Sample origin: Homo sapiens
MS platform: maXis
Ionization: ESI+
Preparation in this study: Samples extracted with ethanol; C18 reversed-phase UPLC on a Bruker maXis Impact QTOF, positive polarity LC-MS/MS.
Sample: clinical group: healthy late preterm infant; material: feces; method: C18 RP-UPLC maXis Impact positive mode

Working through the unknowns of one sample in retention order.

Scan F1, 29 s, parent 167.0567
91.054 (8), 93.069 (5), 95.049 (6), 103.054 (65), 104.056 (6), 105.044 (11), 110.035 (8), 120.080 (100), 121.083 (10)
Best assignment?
Composition C6H7N4O2+; not identified further. Much of the strong signal is not assigned to this ion.

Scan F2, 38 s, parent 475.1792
116.053 (7), 116.071 (14, C5H10NO2+), 149.061 (7, C9H9O2+), 172.117 (7), 197.008 (6), 198.111 (6), 213.121 (10), 215.021 (6), 215.138 (7), 216.122 (17), 227.104 (17), 241.081 (6), 249.045 (10), 249.084 (100), 250.089 (10), 251.078 (9), 261.108 (5), 262.115 (5, C11H17N3NaO3+), 265.056 (8), 276.081 (5), 283.068 (5), 295.168 (12), 301.072 (7), 338.109 (16, C16H17N3NaO4+), 339.085 (13), 357.103 (6), 438.222 (7), 473.164 (6)
Best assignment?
Composition C20H28N4NaO8+; not identified further. This scan alone may not settle the call. (p = 0.93)

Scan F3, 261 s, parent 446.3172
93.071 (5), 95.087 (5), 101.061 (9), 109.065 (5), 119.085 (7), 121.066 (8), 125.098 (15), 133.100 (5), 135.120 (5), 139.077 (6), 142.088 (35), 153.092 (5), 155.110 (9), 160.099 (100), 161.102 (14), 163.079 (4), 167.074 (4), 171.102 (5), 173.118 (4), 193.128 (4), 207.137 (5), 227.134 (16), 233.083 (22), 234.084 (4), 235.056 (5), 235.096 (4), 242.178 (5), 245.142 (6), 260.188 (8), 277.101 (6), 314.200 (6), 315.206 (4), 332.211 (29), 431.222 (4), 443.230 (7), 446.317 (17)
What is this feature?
Fragments with one fitting formula: 142.088 C7H12NO2+, 93.071 C7H9+.

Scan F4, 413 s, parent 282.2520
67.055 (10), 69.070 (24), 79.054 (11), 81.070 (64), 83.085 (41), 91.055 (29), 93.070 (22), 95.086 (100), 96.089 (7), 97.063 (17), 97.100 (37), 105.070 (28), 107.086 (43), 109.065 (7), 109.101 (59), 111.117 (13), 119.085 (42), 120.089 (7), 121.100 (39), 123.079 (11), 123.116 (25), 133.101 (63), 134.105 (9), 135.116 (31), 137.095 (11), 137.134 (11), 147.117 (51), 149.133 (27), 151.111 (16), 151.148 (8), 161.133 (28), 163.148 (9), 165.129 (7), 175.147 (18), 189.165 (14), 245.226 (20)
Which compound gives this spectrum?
Ion formula probably C18H33O2+. What was isolated is the M+1 isotope of that ion. (p = 0.87)
